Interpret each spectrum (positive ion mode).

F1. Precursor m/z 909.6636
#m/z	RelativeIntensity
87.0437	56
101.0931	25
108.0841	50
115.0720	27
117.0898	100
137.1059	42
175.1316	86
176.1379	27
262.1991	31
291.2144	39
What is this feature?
Low-mass fragments fit 87.0437 C4H7O2+. No confident formula. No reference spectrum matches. RT 578 s.

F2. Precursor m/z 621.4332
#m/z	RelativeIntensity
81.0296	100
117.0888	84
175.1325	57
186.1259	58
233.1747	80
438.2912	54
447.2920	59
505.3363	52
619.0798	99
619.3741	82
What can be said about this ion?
No confident formula. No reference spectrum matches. RT 574 s.

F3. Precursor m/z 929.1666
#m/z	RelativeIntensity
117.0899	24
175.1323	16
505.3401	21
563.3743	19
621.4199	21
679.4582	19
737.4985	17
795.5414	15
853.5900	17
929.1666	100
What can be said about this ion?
No confident formula. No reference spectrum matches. RT 571 s.

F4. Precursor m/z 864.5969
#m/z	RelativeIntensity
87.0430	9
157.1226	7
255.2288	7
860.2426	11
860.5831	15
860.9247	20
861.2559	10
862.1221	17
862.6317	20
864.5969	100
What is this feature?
Low-mass fragments fit 157.1226 C9H17O2+, 87.0430 C4H7O2+. No confident formula. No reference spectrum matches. RT 593 s.

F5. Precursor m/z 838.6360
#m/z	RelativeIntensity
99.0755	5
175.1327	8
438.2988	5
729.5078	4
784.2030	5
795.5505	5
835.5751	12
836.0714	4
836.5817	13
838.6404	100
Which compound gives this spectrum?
Ion formula probably C46H89NNaO10+. This ion alone may not settle the call. RT 594 s.

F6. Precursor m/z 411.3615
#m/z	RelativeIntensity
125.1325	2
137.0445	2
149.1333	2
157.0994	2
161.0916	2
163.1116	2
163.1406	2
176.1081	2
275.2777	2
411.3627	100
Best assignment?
Ion formula C29H47O+; adduct and structure open. This scan alone may not settle the call. RT 578 s.

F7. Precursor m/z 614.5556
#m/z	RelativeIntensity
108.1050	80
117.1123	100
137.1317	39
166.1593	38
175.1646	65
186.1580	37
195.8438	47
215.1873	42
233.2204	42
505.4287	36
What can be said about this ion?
Low-mass fragments fit 166.1593 C11H20N+, 137.1317 C10H17+. No confident formula. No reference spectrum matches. RT 575 s.

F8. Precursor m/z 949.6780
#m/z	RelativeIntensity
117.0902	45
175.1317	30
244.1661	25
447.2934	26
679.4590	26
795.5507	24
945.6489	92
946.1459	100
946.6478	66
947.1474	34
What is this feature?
No confident formula. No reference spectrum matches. RT 587 s.

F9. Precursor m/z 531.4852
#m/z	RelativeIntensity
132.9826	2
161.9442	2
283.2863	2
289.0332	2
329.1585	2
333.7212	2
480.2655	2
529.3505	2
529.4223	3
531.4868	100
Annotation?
Ion formula C32H64N2NaO2+; adduct and structure open. This ion alone may not settle the call. RT 582 s.

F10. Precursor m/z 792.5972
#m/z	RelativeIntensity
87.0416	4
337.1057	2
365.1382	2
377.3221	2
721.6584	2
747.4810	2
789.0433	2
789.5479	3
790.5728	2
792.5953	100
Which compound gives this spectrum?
Ion formula C44H83NNaO9+; adduct and structure open. This ion alone may not settle the call. RT 580 s.

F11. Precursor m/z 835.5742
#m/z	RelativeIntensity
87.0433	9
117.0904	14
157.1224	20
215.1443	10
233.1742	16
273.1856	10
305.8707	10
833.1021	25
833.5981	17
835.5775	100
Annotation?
Low-mass fragments fit 157.1224 C9H17O2+, 87.0433 C4H7O2+. No confident formula. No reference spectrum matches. RT 580 s.

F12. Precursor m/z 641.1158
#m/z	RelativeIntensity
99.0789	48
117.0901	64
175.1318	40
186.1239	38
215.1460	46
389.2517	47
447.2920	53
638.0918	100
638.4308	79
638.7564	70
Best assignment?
Ion formula probably C30H25O16+. This scan alone may not settle the call. Much of the strong signal is not assigned to this ion. RT 586 s.

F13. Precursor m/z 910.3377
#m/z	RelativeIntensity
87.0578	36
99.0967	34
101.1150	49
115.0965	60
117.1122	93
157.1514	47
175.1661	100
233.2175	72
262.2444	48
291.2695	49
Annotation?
No confident formula. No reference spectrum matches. RT 576 s.

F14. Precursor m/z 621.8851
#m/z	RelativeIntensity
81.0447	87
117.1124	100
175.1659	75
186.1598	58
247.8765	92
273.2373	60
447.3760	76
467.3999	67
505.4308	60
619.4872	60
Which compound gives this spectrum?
Low-mass fragments fit 117.1124 C4H13N4+, 81.0447 C4H5N2+. No confident formula. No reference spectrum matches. RT 575 s.

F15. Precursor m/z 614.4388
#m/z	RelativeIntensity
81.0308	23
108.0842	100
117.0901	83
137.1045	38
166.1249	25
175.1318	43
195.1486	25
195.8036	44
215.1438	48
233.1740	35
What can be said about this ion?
No confident formula. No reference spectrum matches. RT 574 s.

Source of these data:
Species: Homo sapiens
Mass spectrometer: maXis
Material: feces
Title: Danone fermentation study
Accession: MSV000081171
